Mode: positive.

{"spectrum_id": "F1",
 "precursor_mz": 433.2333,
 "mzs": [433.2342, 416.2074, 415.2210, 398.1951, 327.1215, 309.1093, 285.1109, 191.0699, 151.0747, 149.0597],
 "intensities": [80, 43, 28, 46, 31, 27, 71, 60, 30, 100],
 "ion": ["precursor", "C23H30NO6+ loss of NH3", "C23H31N2O5+ loss of H2O", "C23H28NO5+ loss of H2O + NH3", "", "C14H17N2O6+", "C17H17O4+", "C11H11O3+", "C9H11O2+", "C9H9O2+"]}
Assignment: Tentative composition C23H33N2O6+. Observed at 2.6 min.

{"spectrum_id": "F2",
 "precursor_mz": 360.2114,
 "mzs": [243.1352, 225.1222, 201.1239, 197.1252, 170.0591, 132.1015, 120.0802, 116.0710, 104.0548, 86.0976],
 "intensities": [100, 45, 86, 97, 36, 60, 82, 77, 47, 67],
 "ion": ["C11H19N2O4+", "C11H17N2O3+", "C9H17N2O3+", "", "C11H8NO+", "C6H14NO2+", "C8H10N+", "C5H10NO2+", "", ""]}
Assignment: C16H30N3O6+; most likely C16H29N3O6 as [M+H]+. No structure assigned. This scan alone may not settle the call. Observed at 2.7 min.

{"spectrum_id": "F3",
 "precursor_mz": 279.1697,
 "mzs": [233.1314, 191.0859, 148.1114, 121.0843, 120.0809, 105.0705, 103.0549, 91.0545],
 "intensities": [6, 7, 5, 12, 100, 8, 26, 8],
 "ion": ["", "", "C10H14N+", "", "C8H10N+", "C8H9+", "C8H7+", "C7H7+"]}
Assignment: Tentatively 2-[[(2S)-2-amino-3-phenylpropanoyl]amino]hexanoic acid, CCCCC(NC(=O)C(N)Cc1ccccc1)C(=O)O or a related isomer (C15H22N2O3, [M+H]+). Observed at 2.7 min.

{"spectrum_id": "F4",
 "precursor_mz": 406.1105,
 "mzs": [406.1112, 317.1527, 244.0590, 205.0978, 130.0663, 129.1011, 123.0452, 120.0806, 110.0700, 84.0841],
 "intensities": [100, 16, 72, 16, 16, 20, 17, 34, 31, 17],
 "ion": ["precursor", "", "", "", "", "", "", "C8H10N+", "", ""]}
Assignment: Tentative composition C17H21NNaO9+. Another ion of the same compound would help confirm this. Observed at 2.8 min.

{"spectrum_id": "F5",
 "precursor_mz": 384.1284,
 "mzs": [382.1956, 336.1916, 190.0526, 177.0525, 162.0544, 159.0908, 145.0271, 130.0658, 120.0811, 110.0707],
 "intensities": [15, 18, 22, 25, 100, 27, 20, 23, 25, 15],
 "ion": ["", "", "", "", "C9H8NO2+", "", "C9H5O2+", "C9H8N+", "C8H10N+", ""]}
Assignment: Tentative composition C17H22NO9+. This scan alone may not settle the call. Observed at 2.8 min.

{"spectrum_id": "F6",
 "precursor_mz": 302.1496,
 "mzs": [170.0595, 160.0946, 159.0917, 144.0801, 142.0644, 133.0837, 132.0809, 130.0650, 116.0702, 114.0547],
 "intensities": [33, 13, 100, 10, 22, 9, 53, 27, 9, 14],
 "ion": ["C11H8NO+", "", "C10H11N2+", "C10H10N+", "C10H8N+", "", "C9H10N+", "C9H8N+", "C5H10NO2+", "C5H8NO2+"]}
Assignment: Likely trp-pro, NC(Cc1c[nH]c2ccccc12)C(=O)N1CCCC1C(=O)O or a close isomer (C16H19N3O3, [M+H]+). Observed at 2.8 min.
Chance of each structure for C16H19N3O3 [M+H]+: trp-pro, NC(Cc1c[nH]c2ccccc12)C(=O)N1CCCC1C(=O)O, p=0.83; none of these, p=0.17

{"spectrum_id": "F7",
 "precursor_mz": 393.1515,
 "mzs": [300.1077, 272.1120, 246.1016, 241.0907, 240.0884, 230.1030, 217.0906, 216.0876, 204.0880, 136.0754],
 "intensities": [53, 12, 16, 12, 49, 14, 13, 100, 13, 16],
 "ion": ["C14H14N5O3+ loss of C2H7NO3", "", "", "", "C12H10N5O+", "", "", "", "C9H10N5O+", "C8H10NO+"]}
Assignment: Tentatively COC(=O)NC(C(=O)OC)C(O)Cc1c(C)nc2n(C)c3nc[nH]c3c(=O)n12 (C16H20N6O6, [M+H]+). Observed at 2.8 min.
Chance of each structure for C16H20N6O6 [M+H]+: COC(=O)NC(C(=O)OC)C(O)Cc1c(C)nc2n(C)c3nc[nH]c3c(=O)n12, p=0.51; none of these, p=0.49

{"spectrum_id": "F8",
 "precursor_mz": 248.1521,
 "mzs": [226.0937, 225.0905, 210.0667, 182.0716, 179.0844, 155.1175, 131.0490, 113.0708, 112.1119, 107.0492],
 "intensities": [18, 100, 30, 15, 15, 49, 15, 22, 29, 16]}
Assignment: Fragments with one fitting formula: 113.0708 C5H9N2O+, 112.1119 C7H14N+. Observed at 2.8 min.

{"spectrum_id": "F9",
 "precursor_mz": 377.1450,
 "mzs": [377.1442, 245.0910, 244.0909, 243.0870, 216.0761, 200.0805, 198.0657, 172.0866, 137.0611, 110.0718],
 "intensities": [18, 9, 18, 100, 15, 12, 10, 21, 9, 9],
 "ion": ["precursor", "", "", "", "C11H10N3O2+", "C11H10N3O+", "C11H8N3O+", "C10H10N3+", "", "C5H8N3+"]}
Assignment: Likely Riboflavin, Cc1cc2nc3c(=O)[nH]c(=O)nc-3n(CC(O)C(O)C(O)CO)c2cc1C (C17H20N4O6, [M+H]+). Observed at 2.8 min.
Chance of each structure for C17H20N4O6 [M+H]+: Riboflavin, Cc1cc2nc3c(=O)[nH]c(=O)nc-3n(CC(O)C(O)C(O)CO)c2cc1C, p=0.79; Cc1cc2nc(-c3nnco3)c(=O)n(CC(O)C(O)C(O)CO)c2cc1C, p=0.07; Cc1cc2nc3[nH]c(=O)n(CC(O)C(O)C(O)CO)c(=O)c3nc2cc1C, p=0.04; none of these, p=0.10

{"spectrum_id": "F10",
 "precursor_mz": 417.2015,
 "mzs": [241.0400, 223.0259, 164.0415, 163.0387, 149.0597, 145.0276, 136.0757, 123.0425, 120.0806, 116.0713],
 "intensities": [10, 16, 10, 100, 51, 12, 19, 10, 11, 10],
 "ion": ["", "", "", "C9H7O3+", "C9H9O2+", "C9H5O2+", "C8H10NO+", "", "C8H10N+", "C5H10NO2+"]}
Assignment: Tentative composition C22H29N2O6+. This scan alone may not settle the call. Observed at 2.9 min.

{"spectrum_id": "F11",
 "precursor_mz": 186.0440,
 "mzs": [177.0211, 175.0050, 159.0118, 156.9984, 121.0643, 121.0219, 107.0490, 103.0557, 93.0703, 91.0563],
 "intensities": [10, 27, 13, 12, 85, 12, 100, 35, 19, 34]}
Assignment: No confident match or formula. Observed at 2.9 min.

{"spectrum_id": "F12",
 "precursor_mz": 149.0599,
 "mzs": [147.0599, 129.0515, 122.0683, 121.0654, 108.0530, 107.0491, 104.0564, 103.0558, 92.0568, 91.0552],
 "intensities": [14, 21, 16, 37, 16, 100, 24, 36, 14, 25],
 "ion": ["", "", "", "C8H9O+ loss of CO", "", "C7H7O+ loss of C2H2O", "", "", "", "C7H7+ loss of C2H2O2"]}
Assignment: C9H9O2+; most likely C9H8O2 as [M+H]+. No structure assigned. Observed at 2.9 min.

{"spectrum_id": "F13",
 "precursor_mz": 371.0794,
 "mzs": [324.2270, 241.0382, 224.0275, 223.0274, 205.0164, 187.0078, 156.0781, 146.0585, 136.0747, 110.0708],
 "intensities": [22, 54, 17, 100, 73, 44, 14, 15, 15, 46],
 "ion": ["", "", "", "", "C10H6ClN2O+", "", "", "", "C8H10NO+", ""]}
Assignment: Tentative composition C19H16ClN2O4+. This scan alone may not settle the call. Observed at 2.9 min.

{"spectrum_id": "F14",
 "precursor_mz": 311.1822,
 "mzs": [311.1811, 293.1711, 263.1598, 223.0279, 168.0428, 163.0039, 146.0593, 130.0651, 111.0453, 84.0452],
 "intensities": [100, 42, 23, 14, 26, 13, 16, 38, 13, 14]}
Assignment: Neutral losses: H2O to 293.1711. Fragments with one fitting formula: 130.0651 C9H8N+, 84.0452 C4H6NO+. Observed at 2.9 min.

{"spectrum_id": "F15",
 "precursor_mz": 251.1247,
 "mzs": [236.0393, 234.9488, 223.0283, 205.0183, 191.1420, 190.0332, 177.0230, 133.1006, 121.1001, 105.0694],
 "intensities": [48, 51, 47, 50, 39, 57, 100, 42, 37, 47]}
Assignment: Not annotated. Observed at 2.9 min.

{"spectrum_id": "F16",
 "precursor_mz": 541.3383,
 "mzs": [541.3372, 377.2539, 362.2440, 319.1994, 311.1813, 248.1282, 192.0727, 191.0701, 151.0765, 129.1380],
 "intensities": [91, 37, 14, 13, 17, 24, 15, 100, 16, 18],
 "ion": ["precursor", "C20H33N4O3+", "C20H32N3O3+", "C18H27N2O3+", "C15H25N3O4+•", "C14H18NO3+", "", "C11H11O3+", "", "C7H17N2+"]}
Assignment: C30H45N4O5+; most likely C30H44N4O5 as [M+H]+. No structure assigned. Observed at 2.9 min.

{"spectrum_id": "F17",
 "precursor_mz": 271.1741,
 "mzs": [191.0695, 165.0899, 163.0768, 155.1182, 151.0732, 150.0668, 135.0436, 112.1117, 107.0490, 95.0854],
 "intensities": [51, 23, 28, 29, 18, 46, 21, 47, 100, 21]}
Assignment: Fragments with one fitting formula: 112.1117 C7H14N+, 95.0854 C7H11+. Observed at 2.9 min.

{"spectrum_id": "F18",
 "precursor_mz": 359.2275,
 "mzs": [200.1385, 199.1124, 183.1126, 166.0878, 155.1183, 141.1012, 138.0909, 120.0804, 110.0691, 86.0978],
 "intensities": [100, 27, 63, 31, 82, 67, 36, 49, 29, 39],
 "ion": ["C9H18N3O2+", "C14H15O+", "C9H15N2O2+", "", "C8H15N2O+", "C7H13N2O+", "C8H12NO+", "C8H10N+", "", ""]}
Assignment: C16H31N4O5+; most likely C16H30N4O5 as [M+H]+. No structure assigned. This scan alone may not settle the call. Observed at 3.0 min.
Chance of each structure for C16H30N4O5 [M+H]+: Asn-Leu-Leu, CC(C)CC(NC(=O)C(CC(C)C)NC(=O)C(N)CC(N)=O)C(=O)O, p=0.24; none of these, p=0.76

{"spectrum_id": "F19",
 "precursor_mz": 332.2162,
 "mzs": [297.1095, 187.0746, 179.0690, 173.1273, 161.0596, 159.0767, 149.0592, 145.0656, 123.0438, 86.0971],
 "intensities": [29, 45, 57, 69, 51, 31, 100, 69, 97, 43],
 "ion": ["", "", "C10H11O3+", "C8H17N2O2+", "C10H9O2+", "C6H11N2O3+", "C9H9O2+", "C10H9O+", "C7H7O2+", "C5H12N+"]}
Assignment: C15H30N3O5+; most likely C15H29N3O5 as [M+H]+. No structure assigned. This scan alone may not settle the call. Observed at 3.0 min.
Chance of each structure for C15H29N3O5 [M+H]+: Ser-Ile-Ile, CCC(C)C(NC(=O)C(NC(=O)C(N)CO)C(C)CC)C(=O)O, p=0.07; Ser-Leu-Leu, CC(C)CC(NC(=O)C(CC(C)C)NC(=O)C(N)CO)C(=O)O, p=0.03; Ser-Ile-Leu, CCC(C)C(NC(=O)C(N)CO)C(=O)NC(CC(C)C)C(=O)O, p=0.03; none of these, p=0.87

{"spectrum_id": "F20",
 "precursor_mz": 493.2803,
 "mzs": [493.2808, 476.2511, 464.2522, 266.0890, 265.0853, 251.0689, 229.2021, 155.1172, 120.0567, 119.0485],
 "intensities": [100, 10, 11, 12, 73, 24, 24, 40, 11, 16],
 "ion": ["precursor", "C28H34N3O4+ loss of NH3", "C27H34N3O4+ loss of CH3N", "", "C17H13O3+", "C16H11O3+", "C11H25N4O+", "C8H15N2O+", "C8H8O+•", "C8H7O+"]}
Assignment: Tentatively O=C1CC2NCCCNCCCCN(CCCN1)C(=O)C1c3c(cccc32)OC1c1ccc(O)cc1 or a related isomer (C28H36N4O4, [M+H]+). Observed at 3.0 min.
Chance of each structure for C28H36N4O4 [M+H]+: O=C1C2c3cc(ccc3OC2c2ccc(O)cc2)C2CC(O)=NCCCN1CCCCNCCCN2, p=0.27; O=C1CC2NCCCNCCCCN(CCCN1)C(=O)C=Cc1ccc(O)c(c1)Oc1ccc2cc1, p=0.15; O=C1CC2NCCCNCCCCN(CCCN1)C(=O)C1c3c(cccc32)OC1c1ccc(O)cc1, p=0.14; none of these, p=0.44

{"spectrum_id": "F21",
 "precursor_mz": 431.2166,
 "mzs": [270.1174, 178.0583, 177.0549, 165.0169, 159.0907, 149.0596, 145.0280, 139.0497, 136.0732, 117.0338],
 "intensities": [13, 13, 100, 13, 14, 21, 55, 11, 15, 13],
 "ion": ["", "", "C10H9O3+", "C8H5O4+", "C10H11N2+", "C9H9O2+", "C9H5O2+", "C6H7N2O2+", "", "C8H5O+"]}
Assignment: Tentative composition C23H31N2O6+. Observed at 3.0 min.

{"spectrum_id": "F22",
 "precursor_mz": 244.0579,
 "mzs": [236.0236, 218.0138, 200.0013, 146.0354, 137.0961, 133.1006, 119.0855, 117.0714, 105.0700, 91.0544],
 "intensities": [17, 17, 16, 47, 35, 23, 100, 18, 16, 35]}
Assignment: Tentative composition C11H11NNaO4+. Another ion of the same compound would help confirm this. Observed at 3.0 min.

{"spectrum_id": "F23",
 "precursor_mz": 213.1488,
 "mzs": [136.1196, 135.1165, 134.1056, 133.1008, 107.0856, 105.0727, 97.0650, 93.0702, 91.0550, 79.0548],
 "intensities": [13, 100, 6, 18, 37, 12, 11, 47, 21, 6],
 "ion": ["", "C10H15+ loss of C2H6O3", "", "C10H13+ loss of C2H8O3", "C8H11+", "", "C6H9O+", "C7H9+", "C7H7+", "C6H7+"]}
Assignment: Composition C12H21O3+; not identified further. This scan alone may not settle the call. Observed at 3.0 min.
Chance of each structure for C12H20O3 [M+H]+: Dihydrojasmonic Acid, CCCCCC1C(=O)CCC1CC(=O)O, p=0.17; none of these, p=0.83

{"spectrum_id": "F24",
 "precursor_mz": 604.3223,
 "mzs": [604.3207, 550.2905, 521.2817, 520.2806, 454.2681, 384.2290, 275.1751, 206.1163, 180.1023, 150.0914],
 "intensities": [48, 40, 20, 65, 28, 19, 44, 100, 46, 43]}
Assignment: Neutral losses: 3 H2O to 550.2905. Ranked ion formulas (unconfirmed): C31H46N3O9+ (92% of fragment height). Observed at 3.1 min.

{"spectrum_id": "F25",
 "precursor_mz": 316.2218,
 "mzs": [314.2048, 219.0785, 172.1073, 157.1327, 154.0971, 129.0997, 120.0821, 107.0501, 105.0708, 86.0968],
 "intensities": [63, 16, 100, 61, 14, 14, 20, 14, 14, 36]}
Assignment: Fragments with one fitting formula: 107.0501 C7H7O+, 105.0708 C8H9+, 86.0968 C5H12N+. Ranked ion formulas (unconfirmed): C15H30N3O4+ (67% of fragment height). Observed at 3.1 min.

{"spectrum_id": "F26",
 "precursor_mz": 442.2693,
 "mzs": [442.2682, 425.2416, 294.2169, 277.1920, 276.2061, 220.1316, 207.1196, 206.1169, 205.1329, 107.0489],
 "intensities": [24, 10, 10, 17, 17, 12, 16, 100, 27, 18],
 "ion": ["precursor", "C25H33N2O4+ loss of NH3", "C16H28N3O2+", "C16H25N2O2+", "C16H26N3O+", "C13H18NO2+", "", "C12H16NO2+", "C12H17N2O+", "C7H7O+"]}
Assignment: C25H36N3O4+; most likely C25H35N3O4 as [M+H]+. No structure assigned. Likely class: Phenols. Observed at 3.1 min.
Chance of each structure for C25H35N3O4 [M+H]+: NCCCCN(CCCNC(=O)CCc1ccc(O)cc1)C(=O)CCc1ccc(O)cc1 (in silico), p=0.11; O=C(CCc1ccc(O)cc1)NCCCCNCCCNC(=O)CCc1ccc(O)cc1 (in silico), p=0.05; none of these, p=0.84

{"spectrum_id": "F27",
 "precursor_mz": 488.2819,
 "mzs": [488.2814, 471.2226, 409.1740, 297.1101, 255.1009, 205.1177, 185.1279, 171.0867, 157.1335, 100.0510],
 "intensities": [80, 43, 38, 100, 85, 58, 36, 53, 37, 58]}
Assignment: Fragments with one fitting formula: 171.0867 C6H11N4O2+. Observed at 3.1 min.

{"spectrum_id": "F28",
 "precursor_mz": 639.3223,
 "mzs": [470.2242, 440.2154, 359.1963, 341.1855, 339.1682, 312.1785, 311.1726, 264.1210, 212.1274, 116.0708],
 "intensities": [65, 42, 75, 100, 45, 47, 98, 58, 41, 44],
 "ion": ["", "", "C20H27N2O4+", "C20H25N2O3+", "C20H23N2O3+", "", "", "", "C11H18NO3+", "C5H10NO2+"]}
Assignment: C30H47N4O11+; most likely C30H46N4O11 as [M+H]+. No structure assigned. Observed at 3.1 min.
Chance of each structure for C30H46N4O11 [M+H]+: CC(C)CC(NC(=O)C(Cc1ccccc1)NCC(=O)C(O)C(O)C(O)CO)C(=O)NC(C(=O)N1CCCC1C(=O)O)C(C)O (in silico), p=0.15; none of these, p=0.85

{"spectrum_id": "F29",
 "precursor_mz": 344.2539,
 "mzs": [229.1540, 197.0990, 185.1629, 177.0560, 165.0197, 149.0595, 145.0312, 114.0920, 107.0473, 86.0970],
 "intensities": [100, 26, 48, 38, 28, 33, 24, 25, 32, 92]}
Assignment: Composition C17H34N3O4+; not identified further. This scan alone may not settle the call. Observed at 3.2 min.

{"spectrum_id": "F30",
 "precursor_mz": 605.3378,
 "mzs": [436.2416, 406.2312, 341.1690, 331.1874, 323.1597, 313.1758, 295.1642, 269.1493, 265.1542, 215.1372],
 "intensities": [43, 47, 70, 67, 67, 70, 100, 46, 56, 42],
 "ion": ["", "", "C16H25N2O6+", "", "C16H23N2O5+", "C15H25N2O5+", "C15H23N2O4+", "C13H21N2O4+", "C14H21N2O3+", "C10H19N2O3+"]}
Assignment: C27H49N4O11+; most likely C27H48N4O11 as [M+H]+. No structure assigned. Observed at 3.2 min.

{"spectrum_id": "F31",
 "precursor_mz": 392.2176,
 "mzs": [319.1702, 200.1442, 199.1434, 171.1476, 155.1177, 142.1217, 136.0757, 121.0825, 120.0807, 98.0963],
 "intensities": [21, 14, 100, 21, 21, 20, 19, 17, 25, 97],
 "ion": ["", "", "C10H19N2O2+", "", "C8H15N2O+", "C8H16NO+", "C8H10NO+", "", "C8H10N+", "C6H12N+"]}
Assignment: Tentative composition C20H30N3O5+. This scan alone may not settle the call. Observed at 3.2 min.

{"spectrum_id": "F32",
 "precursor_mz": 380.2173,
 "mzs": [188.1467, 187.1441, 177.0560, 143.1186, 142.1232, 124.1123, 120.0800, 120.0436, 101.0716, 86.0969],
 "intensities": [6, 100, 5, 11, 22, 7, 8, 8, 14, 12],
 "ion": ["", "C9H19N2O2+", "", "C7H15N2O+", "C8H16NO+", "C8H14N+", "C8H10N+", "C7H6NO+", "C4H9N2O+", "C5H12N+"]}
Assignment: Tentatively Thr-Ile-Phe, CCC(C)C(NC(=O)C(N)C(C)O)C(=O)NC(Cc1ccccc1)C(=O)O or a related isomer (C19H29N3O5, [M+H]+). Observed at 3.2 min.
Chance of each structure for C19H29N3O5 [M+H]+: Thr-Ile-Phe, CCC(C)C(NC(=O)C(N)C(C)O)C(=O)NC(Cc1ccccc1)C(=O)O, p=0.08; Ile-Thr-Phe, CCC(C)C(N)C(=O)NC(C(=O)NC(Cc1ccccc1)C(=O)O)C(C)O, p=0.05; Leu-Thr-Phe, CC(C)CC(N)C(=O)NC(C(=O)NC(Cc1ccccc1)C(=O)O)C(C)O, p=0.04; Thr-Leu-Phe, CC(C)CC(NC(=O)C(N)C(C)O)C(=O)NC(Cc1ccccc1)C(=O)O, p=0.04; none of these, p=0.79

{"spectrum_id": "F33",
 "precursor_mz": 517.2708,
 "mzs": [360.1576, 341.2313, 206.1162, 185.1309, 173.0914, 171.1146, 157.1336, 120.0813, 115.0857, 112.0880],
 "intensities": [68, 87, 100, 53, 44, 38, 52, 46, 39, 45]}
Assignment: Fragments with one fitting formula: 173.0914 C7H13N2O3+, 120.0813 C8H10N+, 115.0857 C5H11N2O+. Observed at 3.2 min.

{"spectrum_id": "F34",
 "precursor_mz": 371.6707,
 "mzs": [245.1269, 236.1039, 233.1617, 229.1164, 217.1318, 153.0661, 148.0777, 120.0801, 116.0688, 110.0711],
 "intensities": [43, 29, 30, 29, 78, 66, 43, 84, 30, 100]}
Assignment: Fragments with one fitting formula: 120.0801 C8H10N+. Observed at 3.2 min.

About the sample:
Source: Mus musculus
Mass spectrometer: maXis
Treatment: drinking water only (control)
Treatment stage: Post-treatment
Time: day after treatment: d18
Material: feces
Method: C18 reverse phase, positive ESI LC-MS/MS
